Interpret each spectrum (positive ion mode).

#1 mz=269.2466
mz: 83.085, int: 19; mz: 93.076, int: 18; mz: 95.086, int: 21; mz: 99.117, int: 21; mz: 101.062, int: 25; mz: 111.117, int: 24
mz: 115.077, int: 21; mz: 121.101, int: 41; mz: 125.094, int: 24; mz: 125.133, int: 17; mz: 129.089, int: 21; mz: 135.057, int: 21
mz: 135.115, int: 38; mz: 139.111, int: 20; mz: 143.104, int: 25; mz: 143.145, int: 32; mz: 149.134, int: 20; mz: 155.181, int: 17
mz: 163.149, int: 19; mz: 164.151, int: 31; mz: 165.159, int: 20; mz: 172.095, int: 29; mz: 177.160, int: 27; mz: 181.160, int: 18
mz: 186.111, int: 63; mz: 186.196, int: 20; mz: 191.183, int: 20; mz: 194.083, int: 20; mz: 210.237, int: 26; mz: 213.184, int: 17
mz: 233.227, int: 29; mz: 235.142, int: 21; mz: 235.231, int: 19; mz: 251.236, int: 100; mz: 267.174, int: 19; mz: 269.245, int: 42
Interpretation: Ion formula probably C17H33O2+. Much of the strong signal is not assigned to this ion. Eluted at 463 s.

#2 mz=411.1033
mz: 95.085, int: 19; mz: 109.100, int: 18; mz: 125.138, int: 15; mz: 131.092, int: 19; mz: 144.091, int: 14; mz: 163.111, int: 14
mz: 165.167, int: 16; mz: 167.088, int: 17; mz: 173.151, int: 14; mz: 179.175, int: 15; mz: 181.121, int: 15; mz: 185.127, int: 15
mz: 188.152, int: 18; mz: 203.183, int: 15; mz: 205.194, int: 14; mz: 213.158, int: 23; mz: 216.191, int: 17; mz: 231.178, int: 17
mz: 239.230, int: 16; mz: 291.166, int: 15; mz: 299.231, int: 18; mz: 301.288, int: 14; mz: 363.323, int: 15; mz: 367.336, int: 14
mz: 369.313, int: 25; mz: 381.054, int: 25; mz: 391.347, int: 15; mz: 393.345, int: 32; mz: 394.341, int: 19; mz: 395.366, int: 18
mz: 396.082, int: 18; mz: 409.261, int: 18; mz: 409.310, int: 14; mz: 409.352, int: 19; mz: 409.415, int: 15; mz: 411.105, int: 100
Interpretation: Ion formula probably C20H20NaO8+. A better scan would help confirm this. Much of the strong signal is not assigned to this ion. Eluted at 463 s.

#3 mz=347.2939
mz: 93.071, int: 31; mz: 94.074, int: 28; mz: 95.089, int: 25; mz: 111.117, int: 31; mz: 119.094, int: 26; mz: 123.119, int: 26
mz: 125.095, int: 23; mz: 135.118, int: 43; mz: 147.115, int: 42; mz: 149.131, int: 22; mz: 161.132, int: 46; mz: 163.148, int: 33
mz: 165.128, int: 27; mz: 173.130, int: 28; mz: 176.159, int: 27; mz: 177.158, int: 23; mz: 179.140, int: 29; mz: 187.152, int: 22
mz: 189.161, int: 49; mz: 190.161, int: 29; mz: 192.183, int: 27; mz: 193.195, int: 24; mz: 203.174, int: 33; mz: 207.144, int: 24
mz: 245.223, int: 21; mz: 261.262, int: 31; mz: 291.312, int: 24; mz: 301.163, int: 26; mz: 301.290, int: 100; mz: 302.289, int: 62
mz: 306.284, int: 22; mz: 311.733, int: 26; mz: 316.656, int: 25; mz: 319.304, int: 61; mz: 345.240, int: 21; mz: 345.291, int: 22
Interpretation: Ion formula probably C23H39O2+. Much of the strong signal is not assigned to this ion. Eluted at 465 s.

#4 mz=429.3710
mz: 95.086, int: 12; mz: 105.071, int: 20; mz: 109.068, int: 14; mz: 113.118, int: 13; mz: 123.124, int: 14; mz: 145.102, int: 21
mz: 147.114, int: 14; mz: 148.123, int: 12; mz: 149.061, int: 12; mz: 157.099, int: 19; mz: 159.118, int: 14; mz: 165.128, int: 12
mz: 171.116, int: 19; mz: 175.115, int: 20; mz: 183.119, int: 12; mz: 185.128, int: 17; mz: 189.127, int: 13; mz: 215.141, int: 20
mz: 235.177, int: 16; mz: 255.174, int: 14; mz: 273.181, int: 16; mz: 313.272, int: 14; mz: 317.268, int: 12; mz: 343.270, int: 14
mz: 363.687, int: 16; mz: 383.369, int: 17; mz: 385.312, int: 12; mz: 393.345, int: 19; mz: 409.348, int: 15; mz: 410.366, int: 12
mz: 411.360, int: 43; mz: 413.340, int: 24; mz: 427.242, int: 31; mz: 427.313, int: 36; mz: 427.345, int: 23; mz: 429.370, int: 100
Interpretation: Ion formula probably C29H49O2+. Much of the strong signal is not assigned to this ion. Eluted at 466 s.

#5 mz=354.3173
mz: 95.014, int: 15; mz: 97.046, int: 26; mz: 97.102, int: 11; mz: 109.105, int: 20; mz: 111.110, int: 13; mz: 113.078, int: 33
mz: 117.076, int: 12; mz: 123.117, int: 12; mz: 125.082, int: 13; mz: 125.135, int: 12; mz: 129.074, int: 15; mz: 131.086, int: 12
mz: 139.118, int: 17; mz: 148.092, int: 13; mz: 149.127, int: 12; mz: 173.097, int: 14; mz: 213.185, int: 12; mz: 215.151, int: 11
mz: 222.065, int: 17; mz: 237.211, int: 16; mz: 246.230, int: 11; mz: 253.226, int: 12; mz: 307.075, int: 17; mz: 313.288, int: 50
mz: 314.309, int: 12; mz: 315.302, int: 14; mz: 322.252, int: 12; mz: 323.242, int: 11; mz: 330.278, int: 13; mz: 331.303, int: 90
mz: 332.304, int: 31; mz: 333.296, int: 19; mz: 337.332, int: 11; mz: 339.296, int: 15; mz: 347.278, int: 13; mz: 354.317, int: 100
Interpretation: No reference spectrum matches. Formula: undetermined. Small ions: 131.086 C10H11+, 123.117 C9H15+, 97.102 C7H13+, 95.014 C5H3O2+. Eluted at 467 s.

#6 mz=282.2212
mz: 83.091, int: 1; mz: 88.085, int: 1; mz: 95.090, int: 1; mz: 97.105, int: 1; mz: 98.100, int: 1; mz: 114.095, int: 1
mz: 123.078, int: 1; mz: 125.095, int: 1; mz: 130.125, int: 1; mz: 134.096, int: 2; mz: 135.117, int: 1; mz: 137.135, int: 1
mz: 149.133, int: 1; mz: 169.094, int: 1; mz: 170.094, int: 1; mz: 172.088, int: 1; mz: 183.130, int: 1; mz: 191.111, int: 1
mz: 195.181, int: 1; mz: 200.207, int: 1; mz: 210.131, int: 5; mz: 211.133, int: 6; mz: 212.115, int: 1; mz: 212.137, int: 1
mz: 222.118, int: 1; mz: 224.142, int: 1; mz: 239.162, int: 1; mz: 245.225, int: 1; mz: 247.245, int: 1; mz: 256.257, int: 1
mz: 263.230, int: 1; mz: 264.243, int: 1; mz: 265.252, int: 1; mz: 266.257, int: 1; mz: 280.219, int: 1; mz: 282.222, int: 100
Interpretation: Ion formula probably C20H28N+. Eluted at 467 s.

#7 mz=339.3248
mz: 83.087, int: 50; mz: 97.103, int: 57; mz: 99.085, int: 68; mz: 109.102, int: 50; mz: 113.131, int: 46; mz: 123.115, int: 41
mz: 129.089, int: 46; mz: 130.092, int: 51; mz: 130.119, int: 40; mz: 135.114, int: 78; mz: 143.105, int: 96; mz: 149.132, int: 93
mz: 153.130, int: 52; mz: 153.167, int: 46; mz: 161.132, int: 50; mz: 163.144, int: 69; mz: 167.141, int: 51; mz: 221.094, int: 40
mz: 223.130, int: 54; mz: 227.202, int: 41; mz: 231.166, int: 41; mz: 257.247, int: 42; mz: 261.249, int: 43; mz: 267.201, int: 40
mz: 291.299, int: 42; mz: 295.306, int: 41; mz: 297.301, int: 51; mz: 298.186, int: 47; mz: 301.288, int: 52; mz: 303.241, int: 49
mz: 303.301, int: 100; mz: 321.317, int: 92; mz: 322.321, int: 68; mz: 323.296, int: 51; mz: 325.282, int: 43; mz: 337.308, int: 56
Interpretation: Ion formula probably C22H43O2+. Much of the strong signal is not assigned to this ion. Eluted at 469 s.

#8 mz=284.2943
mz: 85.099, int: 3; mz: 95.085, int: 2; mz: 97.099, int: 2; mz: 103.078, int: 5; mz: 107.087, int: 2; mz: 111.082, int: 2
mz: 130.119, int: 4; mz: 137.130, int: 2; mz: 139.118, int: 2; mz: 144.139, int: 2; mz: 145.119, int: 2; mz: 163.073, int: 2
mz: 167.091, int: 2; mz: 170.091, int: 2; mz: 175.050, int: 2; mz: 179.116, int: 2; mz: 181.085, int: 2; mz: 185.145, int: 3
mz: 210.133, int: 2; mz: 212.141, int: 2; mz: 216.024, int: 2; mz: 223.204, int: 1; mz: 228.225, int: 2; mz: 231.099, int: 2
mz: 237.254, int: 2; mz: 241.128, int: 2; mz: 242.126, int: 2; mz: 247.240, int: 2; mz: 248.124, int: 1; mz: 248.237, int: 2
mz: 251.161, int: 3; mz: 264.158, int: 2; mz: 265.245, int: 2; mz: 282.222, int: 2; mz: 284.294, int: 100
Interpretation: Ion formula probably C18H38NO+. Eluted at 470 s.

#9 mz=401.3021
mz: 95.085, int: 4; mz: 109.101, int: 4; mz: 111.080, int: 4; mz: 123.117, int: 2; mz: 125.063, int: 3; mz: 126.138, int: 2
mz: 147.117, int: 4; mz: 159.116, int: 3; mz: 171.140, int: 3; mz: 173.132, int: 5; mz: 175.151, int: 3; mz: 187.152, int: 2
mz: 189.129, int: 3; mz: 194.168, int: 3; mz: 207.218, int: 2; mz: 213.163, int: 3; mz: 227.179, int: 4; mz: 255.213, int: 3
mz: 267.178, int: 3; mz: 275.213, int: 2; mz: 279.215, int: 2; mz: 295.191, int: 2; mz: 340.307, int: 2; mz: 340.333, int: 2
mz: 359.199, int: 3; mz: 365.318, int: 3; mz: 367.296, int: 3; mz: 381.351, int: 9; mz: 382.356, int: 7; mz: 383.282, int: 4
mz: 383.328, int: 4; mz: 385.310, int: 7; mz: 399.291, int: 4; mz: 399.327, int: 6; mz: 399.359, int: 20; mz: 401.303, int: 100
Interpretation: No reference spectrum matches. Formula: undetermined. Small ions: 173.132 C13H17+, 147.117 C11H15+, 123.117 C9H15+, 109.101 C8H13+, 95.085 C7H11+. Eluted at 473 s.

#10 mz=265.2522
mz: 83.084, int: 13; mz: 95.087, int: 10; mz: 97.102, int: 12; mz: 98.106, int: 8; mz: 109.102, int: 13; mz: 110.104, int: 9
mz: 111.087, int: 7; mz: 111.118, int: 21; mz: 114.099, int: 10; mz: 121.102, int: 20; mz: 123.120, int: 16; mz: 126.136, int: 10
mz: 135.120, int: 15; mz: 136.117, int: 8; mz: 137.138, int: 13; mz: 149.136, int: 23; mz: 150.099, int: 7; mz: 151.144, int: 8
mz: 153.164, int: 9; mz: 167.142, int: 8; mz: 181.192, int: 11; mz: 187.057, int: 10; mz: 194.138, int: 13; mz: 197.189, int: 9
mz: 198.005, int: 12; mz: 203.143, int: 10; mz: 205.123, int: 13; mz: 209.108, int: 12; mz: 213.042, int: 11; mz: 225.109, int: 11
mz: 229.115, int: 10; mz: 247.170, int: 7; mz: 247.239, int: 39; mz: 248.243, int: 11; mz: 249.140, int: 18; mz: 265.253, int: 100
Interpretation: The ion is C18H33O+. Eluted at 481 s.

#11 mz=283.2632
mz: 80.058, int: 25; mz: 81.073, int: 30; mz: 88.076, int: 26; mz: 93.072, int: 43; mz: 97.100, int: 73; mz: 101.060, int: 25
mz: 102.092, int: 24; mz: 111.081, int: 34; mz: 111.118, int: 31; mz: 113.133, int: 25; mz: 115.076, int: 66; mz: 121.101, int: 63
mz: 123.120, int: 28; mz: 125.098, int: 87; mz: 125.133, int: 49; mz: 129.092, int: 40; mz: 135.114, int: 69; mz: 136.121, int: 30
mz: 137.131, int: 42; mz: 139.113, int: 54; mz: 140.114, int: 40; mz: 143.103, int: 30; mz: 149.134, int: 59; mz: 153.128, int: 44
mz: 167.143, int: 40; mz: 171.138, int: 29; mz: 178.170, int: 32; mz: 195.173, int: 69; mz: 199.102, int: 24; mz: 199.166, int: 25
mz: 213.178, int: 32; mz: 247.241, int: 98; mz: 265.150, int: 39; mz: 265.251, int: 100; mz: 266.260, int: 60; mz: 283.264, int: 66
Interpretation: C18H35O2+; most likely C18H34O2 as [M+H]+. No structure assigned. Eluted at 483 s.
Peak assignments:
m/z 97.100 C7H13+
m/z 101.060 C5H9O2+
m/z 111.081 C7H11O+
m/z 113.133 C8H17+
m/z 115.076 C6H11O2+
m/z 121.101 C9H13+
m/z 125.133 C9H17+
m/z 129.092 C7H13O2+
m/z 137.131 C10H17+
m/z 139.113 C9H15O+
m/z 153.128 C10H17O+
m/z 167.143 C11H19O+
m/z 171.138 C10H19O2+
m/z 195.173 C13H23O+ loss of C5H12O
m/z 247.241 C18H31+ loss of 2 H2O
m/z 265.251 C18H33O+ loss of H2O
m/z 283.264 C18H35O2+ (precursor)

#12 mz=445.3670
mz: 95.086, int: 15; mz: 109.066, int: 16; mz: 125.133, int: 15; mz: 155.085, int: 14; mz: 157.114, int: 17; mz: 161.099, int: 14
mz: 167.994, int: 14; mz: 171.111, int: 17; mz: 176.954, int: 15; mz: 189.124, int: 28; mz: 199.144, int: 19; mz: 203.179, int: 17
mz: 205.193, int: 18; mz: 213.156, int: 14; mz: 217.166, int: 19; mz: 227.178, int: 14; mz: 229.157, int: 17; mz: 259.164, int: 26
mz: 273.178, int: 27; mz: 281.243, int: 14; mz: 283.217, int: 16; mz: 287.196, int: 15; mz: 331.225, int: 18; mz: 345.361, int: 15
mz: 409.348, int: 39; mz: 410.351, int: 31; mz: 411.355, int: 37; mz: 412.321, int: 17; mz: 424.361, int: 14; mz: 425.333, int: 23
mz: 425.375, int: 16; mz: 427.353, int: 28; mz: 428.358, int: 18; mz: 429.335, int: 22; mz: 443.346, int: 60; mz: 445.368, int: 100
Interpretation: Ion formula probably C29H49O3+. Much of the strong signal is not assigned to this ion. Eluted at 486 s.

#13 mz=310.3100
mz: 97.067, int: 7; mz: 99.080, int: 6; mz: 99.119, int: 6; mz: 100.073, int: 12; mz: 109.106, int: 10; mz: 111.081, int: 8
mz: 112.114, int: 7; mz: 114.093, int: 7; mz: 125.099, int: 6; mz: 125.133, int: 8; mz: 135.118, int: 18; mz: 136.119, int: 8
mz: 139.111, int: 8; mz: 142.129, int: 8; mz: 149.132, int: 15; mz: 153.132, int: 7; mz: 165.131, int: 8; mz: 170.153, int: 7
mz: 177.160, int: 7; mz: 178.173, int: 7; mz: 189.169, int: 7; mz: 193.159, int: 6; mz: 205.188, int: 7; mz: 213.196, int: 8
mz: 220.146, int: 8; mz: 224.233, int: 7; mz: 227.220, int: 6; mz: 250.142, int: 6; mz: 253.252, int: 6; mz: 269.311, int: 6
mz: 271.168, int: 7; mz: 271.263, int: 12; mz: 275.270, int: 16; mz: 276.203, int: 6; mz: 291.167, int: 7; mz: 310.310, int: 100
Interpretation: Ion formula probably C20H40NO+. Eluted at 487 s.

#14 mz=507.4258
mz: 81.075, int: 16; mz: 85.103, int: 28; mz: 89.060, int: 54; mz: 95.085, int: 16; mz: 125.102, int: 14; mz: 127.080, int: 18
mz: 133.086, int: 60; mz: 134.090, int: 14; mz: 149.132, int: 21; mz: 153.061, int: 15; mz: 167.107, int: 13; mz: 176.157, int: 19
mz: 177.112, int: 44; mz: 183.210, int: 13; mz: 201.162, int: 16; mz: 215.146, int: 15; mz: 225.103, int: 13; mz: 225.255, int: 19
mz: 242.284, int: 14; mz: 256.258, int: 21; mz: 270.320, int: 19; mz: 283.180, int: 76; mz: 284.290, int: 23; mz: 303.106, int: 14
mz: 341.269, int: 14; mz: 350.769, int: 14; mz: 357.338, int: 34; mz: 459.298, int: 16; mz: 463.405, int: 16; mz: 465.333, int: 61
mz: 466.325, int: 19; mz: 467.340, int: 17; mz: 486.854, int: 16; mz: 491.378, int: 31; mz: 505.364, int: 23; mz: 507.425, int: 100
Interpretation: Ion formula probably C28H59O7+. Much of the strong signal is not assigned to this ion. Eluted at 494 s.

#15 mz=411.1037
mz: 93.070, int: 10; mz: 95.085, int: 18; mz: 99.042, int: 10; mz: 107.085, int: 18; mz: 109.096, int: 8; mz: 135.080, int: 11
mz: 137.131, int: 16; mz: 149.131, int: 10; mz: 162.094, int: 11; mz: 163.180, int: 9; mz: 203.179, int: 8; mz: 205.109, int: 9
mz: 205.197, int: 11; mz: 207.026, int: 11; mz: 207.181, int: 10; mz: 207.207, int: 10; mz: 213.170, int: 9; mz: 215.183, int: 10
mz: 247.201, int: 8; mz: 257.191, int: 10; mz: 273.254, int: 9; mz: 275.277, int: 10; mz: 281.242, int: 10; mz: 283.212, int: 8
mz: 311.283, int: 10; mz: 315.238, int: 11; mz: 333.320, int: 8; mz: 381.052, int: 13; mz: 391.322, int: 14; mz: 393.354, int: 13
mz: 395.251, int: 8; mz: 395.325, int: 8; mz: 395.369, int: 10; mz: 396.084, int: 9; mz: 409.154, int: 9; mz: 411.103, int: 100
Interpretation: Ion formula probably C20H20NaO8+. A better scan would help confirm this. Eluted at 497 s.

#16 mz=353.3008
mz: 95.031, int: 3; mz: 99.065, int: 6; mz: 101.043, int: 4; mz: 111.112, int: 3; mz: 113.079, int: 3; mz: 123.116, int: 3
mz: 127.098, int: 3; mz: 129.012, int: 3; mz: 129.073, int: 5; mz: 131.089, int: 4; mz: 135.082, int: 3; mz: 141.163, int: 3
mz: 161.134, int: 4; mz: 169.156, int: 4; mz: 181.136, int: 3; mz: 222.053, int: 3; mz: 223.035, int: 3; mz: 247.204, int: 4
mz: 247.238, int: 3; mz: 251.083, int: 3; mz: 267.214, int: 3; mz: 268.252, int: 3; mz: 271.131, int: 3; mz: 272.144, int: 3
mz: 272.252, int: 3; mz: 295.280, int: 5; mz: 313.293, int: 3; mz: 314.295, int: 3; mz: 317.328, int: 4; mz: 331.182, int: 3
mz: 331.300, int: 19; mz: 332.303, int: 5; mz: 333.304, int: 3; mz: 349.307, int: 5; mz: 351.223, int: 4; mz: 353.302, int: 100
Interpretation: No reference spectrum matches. Formula: undetermined. Small ions: 141.163 C10H21+. Eluted at 498 s.

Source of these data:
Species: Homo sapiens
MS platform: maXis
Sample: material: skin of right hand
Title: Amazon urbanization skin and environmental samples
